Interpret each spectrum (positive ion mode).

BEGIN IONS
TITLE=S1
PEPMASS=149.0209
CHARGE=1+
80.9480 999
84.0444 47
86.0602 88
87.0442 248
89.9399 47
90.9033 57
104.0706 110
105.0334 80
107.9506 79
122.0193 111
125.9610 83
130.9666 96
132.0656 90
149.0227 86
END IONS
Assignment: Composition C6H6NaO3+; not identified further. Another ion of the same compound would help confirm this. Much of the strong signal is not assigned to this ion. RT 0.2 min.

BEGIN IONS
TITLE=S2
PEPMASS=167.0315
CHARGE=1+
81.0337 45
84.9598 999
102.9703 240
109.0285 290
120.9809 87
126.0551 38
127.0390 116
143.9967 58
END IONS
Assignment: Composition C6H8NaO4+; not identified further. Another ion of the same compound would help confirm this. Much of the strong signal is not assigned to this ion. RT 0.3 min.

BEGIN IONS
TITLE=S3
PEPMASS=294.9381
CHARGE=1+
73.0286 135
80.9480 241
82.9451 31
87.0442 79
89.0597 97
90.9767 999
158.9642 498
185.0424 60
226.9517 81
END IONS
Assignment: Likely inorganic or metal-containing ion. RT 0.3 min.

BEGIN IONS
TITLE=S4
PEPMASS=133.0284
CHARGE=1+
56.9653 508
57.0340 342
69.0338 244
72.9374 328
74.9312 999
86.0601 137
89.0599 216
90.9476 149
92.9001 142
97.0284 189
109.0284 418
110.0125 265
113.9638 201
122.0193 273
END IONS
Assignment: Tentative composition C8H5O2+. Another ion of the same compound would help confirm this. Much of the strong signal is not assigned to this ion. RT 1.0 min.

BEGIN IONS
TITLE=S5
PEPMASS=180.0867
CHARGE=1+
56.9652 230
69.0338 79 C4H5O+
73.0287 999 C3H5O2+
74.0320 51
85.0285 283 C4H5O2+
89.0597 116 C4H9O2+
97.0285 40 C5H5O2+
97.9913 97
105.0336 32
111.9685 56
116.0019 67
127.0390 267 C6H7O3+
145.0496 128 C6H9O4+
162.0916 97
END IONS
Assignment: Ion C6H14NO5+, likely [M+NH4]+ of C6H10O5; structure open. RT 2.1 min.

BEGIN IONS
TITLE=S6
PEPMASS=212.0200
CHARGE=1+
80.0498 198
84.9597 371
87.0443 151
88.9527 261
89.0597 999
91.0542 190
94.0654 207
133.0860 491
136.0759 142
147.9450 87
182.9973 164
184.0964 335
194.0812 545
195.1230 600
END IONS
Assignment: No confident formula. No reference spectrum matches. RT 2.2 min.

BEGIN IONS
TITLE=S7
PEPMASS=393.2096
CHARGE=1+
57.0704 13 C4H9+
71.0859 16 C5H11+
80.9477 10
87.0442 34 C4H7O2+
89.0598 202 C4H9O2+ (*CCOCCO)
133.0859 100
149.0238 116 C8H5O3+
150.0266 82
151.0297 8
167.0337 14 C8H7O4+
177.1123 10 C8H17O4+ (*CCOCCOCCOCCO)
299.7243 9
383.0453 8
393.2096 999 C16H34NaO9+ (precursor)
END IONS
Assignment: Likely Octaethylene glycol, OCCOCCOCCOCCOCCOCCOCCOCCO (C16H34O9, [M+Na]+). Another ion of the same compound would help confirm this. RT 2.3 min.

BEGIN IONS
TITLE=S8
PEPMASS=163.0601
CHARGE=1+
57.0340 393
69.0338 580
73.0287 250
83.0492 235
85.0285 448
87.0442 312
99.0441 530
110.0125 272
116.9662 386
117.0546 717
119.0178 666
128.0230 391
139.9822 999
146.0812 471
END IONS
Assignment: Composition C6H11O5+; not identified further. RT 2.5 min.

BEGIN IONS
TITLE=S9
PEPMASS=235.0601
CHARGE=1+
81.0337 497 C5H5O+
84.9599 44
109.0285 999 C6H5O2+
121.0289 68 C7H5O2+
125.0234 51 C6H5O3+
235.0602 35 C12H11O5+ (precursor)
END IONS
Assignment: [M+H]+ of C12H10O5; a weak lead is Cirsiumaldehyde, O=Cc1ccc(COCc2ccc(C=O)o2)o1 or something close to it. RT 2.7 min.
Structure candidates for C12H10O5 [M+H]+, most likely first: Cirsiumaldehyde, O=Cc1ccc(COCc2ccc(C=O)o2)o1, p=0.29; none of these, p=0.71

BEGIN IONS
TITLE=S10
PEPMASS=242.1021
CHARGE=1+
73.0288 72 C3H5O2+
84.9598 106
86.0603 68 C4H8NO+
89.0597 149 C4H9O2+
109.0286 48 C6H5O2+
111.0442 153 C6H7O2+
116.0706 999 C5H10NO2+
133.0855 45
138.0552 62 C7H8NO2+
182.9972 114
196.1268 66
197.0124 57
201.0072 64
242.1019 619 C11H16NO5+ (precursor)
END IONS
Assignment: Tentative composition C11H16NO5+. RT 2.8 min.

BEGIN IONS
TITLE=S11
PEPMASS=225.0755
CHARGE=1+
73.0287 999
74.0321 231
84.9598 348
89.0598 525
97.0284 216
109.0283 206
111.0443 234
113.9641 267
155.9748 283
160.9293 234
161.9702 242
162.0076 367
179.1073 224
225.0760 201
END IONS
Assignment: Composition C11H13O5+; not identified further. RT 2.8 min.

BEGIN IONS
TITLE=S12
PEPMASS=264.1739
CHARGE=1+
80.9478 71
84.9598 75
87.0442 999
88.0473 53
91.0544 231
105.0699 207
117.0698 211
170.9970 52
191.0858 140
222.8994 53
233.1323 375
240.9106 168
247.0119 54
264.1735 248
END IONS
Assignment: Composition C19H22N+; not identified further. RT 3.0 min.

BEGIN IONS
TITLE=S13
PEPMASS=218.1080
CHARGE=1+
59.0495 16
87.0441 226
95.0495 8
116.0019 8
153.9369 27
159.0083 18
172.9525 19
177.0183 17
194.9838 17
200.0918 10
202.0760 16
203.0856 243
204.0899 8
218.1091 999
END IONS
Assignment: No confident formula. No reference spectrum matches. RT 3.0 min.

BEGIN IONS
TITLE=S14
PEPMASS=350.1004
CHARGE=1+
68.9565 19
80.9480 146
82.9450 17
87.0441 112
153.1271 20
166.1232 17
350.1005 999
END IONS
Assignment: Small ions: 166.1232 C10H16NO+, 87.0441 C4H7O2+. No confident formula. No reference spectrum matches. RT 3.1 min.

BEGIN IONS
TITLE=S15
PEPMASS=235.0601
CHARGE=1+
57.0705 35
81.0337 462 C5H5O+
84.9599 42
109.0285 999 C6H5O2+
121.0287 67 C7H5O2+
125.0232 36
179.1071 40
235.0593 39 C12H11O5+ (precursor)
END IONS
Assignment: [M+H]+ of C12H10O5; a weak lead is Cirsiumaldehyde, O=Cc1ccc(COCc2ccc(C=O)o2)o1 or something close to it. RT 3.2 min.
Structure candidates for C12H10O5 [M+H]+, most likely first: Cirsiumaldehyde, O=Cc1ccc(COCc2ccc(C=O)o2)o1, p=0.29; none of these, p=0.71

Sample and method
Instrument: Q Exactive
Preparation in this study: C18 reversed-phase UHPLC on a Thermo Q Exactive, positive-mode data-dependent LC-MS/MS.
Sample metadata: method: C18 reversed-phase UHPLC, Q Exactive, positive mode; run type: standard; material: standard mix
Study: EMP 500 Metabolomics
